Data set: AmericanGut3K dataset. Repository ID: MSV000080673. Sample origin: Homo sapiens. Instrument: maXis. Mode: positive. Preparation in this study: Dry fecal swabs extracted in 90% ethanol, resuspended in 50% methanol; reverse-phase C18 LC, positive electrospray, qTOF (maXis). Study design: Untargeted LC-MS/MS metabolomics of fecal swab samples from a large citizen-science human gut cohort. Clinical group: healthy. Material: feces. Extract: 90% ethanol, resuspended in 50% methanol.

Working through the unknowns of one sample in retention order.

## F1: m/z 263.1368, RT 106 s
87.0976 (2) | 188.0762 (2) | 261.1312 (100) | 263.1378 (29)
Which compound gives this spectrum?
Ion formula probably C12H20N2NaO3+. Another ion of the same compound would help confirm this.

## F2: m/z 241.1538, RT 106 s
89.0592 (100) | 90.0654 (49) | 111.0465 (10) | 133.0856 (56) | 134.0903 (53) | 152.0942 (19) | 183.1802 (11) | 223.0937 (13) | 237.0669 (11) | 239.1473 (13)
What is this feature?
Ion formula probably C12H21N2O3+. This scan alone may not settle the call.
Peaks:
152.0942: C8H12N2O+•

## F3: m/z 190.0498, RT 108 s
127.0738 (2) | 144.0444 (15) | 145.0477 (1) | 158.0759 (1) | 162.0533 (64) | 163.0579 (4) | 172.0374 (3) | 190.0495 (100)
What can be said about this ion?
Composition C10H8NO3+; not identified further. This scan alone may not settle the call.

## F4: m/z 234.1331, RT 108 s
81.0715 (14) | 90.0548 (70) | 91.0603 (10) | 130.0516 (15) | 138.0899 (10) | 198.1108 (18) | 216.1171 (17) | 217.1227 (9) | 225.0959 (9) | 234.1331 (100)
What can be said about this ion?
Composition C10H20NO5+; not identified further.

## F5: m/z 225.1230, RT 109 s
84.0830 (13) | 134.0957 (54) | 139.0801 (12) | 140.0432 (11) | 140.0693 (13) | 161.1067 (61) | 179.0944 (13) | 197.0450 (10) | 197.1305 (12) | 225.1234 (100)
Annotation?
C11H17N2O3+; most likely C11H16N2O3 as [M+H]+. No structure assigned.

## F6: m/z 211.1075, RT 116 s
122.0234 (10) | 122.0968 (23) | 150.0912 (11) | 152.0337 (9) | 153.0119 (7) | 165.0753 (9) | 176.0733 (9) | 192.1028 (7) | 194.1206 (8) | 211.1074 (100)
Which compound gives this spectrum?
Ion formula probably C10H15N2O3+.

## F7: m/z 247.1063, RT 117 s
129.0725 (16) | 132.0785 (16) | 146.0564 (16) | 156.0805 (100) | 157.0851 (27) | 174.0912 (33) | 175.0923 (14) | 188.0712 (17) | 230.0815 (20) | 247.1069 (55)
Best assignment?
Ion formula probably C13H15N2O3+. This scan alone may not settle the call.
Peaks:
247.1069: precursor
230.0815: C13H12NO3+ (loss of NH3)
188.0712: C11H10NO2+ (loss of C2H5NO)
174.0912: C11H12NO+ (loss of C2H3NO2)
156.0805: C11H10N+ (loss of C2H5NO3)

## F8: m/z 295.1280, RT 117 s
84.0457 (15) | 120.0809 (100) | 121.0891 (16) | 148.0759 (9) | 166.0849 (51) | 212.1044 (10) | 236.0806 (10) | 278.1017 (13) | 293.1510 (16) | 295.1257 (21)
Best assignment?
Tentatively Glutamylphenylalanine, NC(CCC(=O)NC(Cc1ccccc1)C(=O)O)C(=O)O (C14H18N2O5, [M+H]+). Class: Carboxylic acids and derivatives.
Structure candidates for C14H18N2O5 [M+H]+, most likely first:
Glutamylphenylalanine, NC(CCC(=O)NC(Cc1ccccc1)C(=O)O)C(=O)O (0.58)
none of these (0.42)
Peaks:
295.1257: precursor
278.1017: C14H16NO5+ (loss of NH3)
212.1044: C11H16O4+•
148.0759: C9H10NO+
121.0891: C8H11N+•
120.0809: C8H10N+

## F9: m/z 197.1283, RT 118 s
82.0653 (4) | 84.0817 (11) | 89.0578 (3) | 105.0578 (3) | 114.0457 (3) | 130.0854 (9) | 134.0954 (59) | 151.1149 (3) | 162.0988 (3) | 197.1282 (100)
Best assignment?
C10H17N2O2+; most likely C10H16N2O2 as [M+H]+. No structure assigned. This scan alone may not settle the call.
Structure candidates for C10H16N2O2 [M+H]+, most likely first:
alpha-Amino-1H-pyrrole-1-hexanoic acid, NC(CCCCn1cccc1)C(=O)O (0.33)
none of these (0.67)
Peaks:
197.1282: precursor
134.0954: C9H12N+ (loss of CH5NO2)
130.0854: C6H12NO2+ (loss of C4H5N)
82.0653: C5H8N+

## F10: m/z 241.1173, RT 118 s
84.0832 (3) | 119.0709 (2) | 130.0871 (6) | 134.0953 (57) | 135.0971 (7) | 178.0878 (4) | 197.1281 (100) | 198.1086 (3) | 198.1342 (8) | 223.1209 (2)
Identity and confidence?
Ion formula probably C11H17N2O4+. This scan alone may not settle the call.
Peaks:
197.1281: C10H17N2O2+ (loss of CO2)
134.0953: C9H12N+

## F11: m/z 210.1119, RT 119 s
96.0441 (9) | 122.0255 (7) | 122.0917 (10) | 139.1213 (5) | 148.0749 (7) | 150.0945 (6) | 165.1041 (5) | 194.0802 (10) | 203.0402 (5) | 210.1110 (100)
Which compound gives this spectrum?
Ion formula probably C11H16NO3+.

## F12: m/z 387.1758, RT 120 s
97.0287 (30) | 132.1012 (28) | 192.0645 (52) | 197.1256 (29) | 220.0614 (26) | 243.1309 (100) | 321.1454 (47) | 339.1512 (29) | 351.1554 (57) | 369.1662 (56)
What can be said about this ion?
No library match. No formula scored well. Losses from the precursor: 2 H2O to 351.1554. Small ions: 97.0287 C5H5O2+.

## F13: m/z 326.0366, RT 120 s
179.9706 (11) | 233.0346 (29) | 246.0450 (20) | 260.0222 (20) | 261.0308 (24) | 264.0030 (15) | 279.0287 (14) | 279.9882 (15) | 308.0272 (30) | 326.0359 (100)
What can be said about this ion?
Likely Urothion, CSc1c(C(O)CO)sc2nc3nc(N)[nH]c(=O)c3nc12 (C11H11N5O3S2, [M+H]+).

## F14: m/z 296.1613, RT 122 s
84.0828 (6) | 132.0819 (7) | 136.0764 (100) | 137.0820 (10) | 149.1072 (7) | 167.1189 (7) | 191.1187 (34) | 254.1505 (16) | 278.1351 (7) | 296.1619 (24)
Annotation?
Composition C14H22N3O4+; not identified further. This scan alone may not settle the call.

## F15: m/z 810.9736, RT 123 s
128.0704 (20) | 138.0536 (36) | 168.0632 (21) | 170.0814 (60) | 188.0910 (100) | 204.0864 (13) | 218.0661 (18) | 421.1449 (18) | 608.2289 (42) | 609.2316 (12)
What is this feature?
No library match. No formula scored well. Small ions: 170.0814 C8H12NO3+, 128.0704 C6H10NO2+.

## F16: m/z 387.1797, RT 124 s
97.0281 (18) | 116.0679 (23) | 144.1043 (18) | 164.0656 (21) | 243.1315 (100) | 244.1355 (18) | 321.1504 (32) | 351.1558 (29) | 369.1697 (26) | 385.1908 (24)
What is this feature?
Ion formula probably C22H27O6+. Some main peaks are unassigned, so the spectrum may be mixed.

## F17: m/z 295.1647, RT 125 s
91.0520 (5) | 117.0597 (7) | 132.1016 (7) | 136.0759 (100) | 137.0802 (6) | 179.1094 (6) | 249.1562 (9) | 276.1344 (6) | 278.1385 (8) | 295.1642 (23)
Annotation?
[M+H]+ of C15H22N2O4; a weak lead is H-Tyr-Leu-OH, CC(C)CC(NC(=O)C(N)Cc1ccc(O)cc1)C(=O)O or something close to it. Class: Carboxylic acids and derivatives.
Structure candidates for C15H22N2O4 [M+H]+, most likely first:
H-Tyr-Leu-OH, CC(C)CC(NC(=O)C(N)Cc1ccc(O)cc1)C(=O)O (0.20)
H-Tyr-Ile-OH, CCC(C)C(NC(=O)C(N)Cc1ccc(O)cc1)C(=O)O (0.05)
none of these (0.75)
Peaks:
295.1642: precursor
278.1385: C15H20NO4+ (loss of NH3)
136.0759: C8H10NO+
132.1016: C6H14NO2+

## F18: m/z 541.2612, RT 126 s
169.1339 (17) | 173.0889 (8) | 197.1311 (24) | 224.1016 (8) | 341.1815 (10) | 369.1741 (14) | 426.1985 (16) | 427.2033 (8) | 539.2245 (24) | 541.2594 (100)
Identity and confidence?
Ion formula probably C22H46KO12+. Another ion of the same compound would help confirm this.

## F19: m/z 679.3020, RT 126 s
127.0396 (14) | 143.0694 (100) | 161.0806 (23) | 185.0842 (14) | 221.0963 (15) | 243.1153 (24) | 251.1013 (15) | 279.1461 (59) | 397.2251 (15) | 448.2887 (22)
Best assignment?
Ion formula probably C27H51O19+. This scan alone may not settle the call.

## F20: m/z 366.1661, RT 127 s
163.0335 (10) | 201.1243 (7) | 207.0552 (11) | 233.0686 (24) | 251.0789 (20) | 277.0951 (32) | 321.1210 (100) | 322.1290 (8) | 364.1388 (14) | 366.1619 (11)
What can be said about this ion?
C17H24N3O6+; most likely C17H23N3O6 as [M+H]+. No structure assigned. This scan alone may not settle the call.
Structure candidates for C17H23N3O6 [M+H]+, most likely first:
Glu-Phe-Ala, CC(NC(=O)C(Cc1ccccc1)NC(=O)C(N)CCC(=O)O)C(=O)O (0.14)
Phe-Glu-Ala, CC(NC(=O)C(CCC(=O)O)NC(=O)C(N)Cc1ccccc1)C(=O)O (0.05)
COC(=O)CNC(=O)C(Cc1ccccc1)NC(=O)C(N)CCC(=O)O (in silico) (0.03)
none of these (0.78)
Peaks:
366.1619: precursor
322.1290: C16H20NO6+ (loss of CH4N2)
321.1210: C16H19NO6+•
277.0951: C14H15NO5+•
251.0789: C12H13NO5+•
233.0686: C12H11NO4+•

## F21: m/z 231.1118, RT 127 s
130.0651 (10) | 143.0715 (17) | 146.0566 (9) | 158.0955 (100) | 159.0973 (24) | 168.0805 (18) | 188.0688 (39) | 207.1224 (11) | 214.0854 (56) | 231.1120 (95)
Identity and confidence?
Likely Tetrahydroharman-3-carboxylic acid, CC1NC(C(=O)O)Cc2c1[nH]c1ccccc21 (C13H14N2O2, [M+H]+). Class: Harmala alkaloids. This scan alone may not settle the call.
Structure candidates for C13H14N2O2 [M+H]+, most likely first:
Tetrahydroharman-3-carboxylic acid, CC1NC(C(=O)O)Cc2c1[nH]c1ccccc21 (0.78)
none of these (0.22)
Peaks:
231.1120: precursor
214.0854: C13H12NO2+ (loss of NH3)
168.0805: C12H10N+ (loss of CH5NO2)
158.0955: C11H12N+ (loss of C2H3NO2)
130.0651: C9H8N+ indolylmethyl (quinolinium)

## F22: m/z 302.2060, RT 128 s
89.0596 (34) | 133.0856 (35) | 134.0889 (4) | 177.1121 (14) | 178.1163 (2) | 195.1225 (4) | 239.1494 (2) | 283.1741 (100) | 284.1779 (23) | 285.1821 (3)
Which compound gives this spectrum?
Reads as magnesium adduct ion (MgC16H31O2Na+).

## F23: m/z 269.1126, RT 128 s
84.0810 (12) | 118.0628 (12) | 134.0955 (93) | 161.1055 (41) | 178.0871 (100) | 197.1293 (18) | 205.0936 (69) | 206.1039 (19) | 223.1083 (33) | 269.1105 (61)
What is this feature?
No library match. No formula scored well. Small ions: 134.0955 C9H12N+, 84.0810 C5H10N+.

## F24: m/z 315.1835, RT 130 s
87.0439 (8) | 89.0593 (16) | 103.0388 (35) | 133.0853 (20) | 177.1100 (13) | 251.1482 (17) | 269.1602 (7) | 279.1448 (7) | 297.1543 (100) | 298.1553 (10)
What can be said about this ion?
Reads as magnesium adduct ion (MgC15H31O3S+).

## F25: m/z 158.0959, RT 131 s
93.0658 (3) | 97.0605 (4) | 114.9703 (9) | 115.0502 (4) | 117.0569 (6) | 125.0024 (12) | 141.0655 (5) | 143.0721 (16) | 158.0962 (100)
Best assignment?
C11H12N+; most likely C11H11N as [M+H]+. No structure assigned.

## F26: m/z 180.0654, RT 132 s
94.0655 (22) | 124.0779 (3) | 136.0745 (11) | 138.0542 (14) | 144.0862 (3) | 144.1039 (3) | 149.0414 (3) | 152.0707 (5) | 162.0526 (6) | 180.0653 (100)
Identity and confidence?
[M+H]+ of C9H9NO3; a weak lead is 4-Acetamidobenzoic acid, CC(=O)Nc1ccc(C(=O)O)cc1 or something close to it.
Structure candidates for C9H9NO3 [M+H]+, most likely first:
4-Acetamidobenzoic acid, CC(=O)Nc1ccc(C(=O)O)cc1 (0.47)
3-acetamidobenzoic acid, CC(=O)Nc1cccc(C(=O)O)c1 (0.03)
none of these (0.50)
Peaks:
180.0653: precursor
152.0707: C8H10NO2+ (loss of CO)
138.0542: C7H8NO2+ (loss of C2H2O)
136.0745: C8H10NO+ (loss of CO2)
94.0655: C6H8N+ (loss of C3H2O3)

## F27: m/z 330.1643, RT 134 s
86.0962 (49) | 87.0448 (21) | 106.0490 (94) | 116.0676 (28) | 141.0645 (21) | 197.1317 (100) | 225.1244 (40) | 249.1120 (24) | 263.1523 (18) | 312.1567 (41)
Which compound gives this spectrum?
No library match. No formula scored well. Small ions: 106.0490 C3H8NO3+, 86.0962 C5H12N+. Possible markers: 86.0962 (leucine or isoleucine immonium).

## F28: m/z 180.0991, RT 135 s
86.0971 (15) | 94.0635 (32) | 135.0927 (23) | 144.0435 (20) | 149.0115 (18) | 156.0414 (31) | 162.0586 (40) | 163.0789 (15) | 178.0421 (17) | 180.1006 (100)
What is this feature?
Ion formula probably C8H15NNaO2+. This scan alone may not settle the call.

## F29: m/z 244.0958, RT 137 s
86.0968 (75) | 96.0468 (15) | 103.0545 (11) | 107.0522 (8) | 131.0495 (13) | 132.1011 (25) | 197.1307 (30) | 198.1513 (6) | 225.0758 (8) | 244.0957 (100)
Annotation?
Ion formula probably C14H14NO3+. This scan alone may not settle the call.

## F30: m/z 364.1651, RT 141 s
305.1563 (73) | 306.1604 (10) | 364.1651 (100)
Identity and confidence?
Composition C21H22N3O3+; not identified further. This scan alone may not settle the call.
